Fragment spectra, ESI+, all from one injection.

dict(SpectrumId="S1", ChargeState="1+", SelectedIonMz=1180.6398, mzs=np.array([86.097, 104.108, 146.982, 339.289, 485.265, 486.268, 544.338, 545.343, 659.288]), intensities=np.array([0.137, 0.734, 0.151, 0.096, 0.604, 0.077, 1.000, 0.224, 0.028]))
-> Small ions: 104.108 C5H14NO+, 86.097 C5H12N+. Possible markers: 104.108 (choline). tR 4.2 min.

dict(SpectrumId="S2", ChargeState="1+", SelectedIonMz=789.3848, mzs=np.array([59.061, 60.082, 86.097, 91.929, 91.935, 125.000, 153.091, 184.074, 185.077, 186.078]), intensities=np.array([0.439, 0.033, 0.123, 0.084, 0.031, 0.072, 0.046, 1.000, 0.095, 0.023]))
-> Small ions: 86.097 C5H12N+, 59.061 C2H7N2+. tR 4.1 min.

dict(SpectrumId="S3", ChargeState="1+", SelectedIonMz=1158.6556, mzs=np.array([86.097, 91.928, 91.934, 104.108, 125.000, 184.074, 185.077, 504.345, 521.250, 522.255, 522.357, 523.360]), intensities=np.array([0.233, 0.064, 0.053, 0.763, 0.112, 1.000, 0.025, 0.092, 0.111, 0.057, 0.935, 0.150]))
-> Small ions: 104.108 C5H14NO+, 86.097 C5H12N+. Possible markers: 104.108 (choline). tR 4.2 min.

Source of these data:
Species: Homo sapiens
MS platform: Q-Exactive
Preparation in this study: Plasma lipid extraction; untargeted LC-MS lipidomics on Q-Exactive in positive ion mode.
Clinical group: early-stage lung cancer
Material: plasma
Method: positive mode LC-MS, Q-Exactive
Title: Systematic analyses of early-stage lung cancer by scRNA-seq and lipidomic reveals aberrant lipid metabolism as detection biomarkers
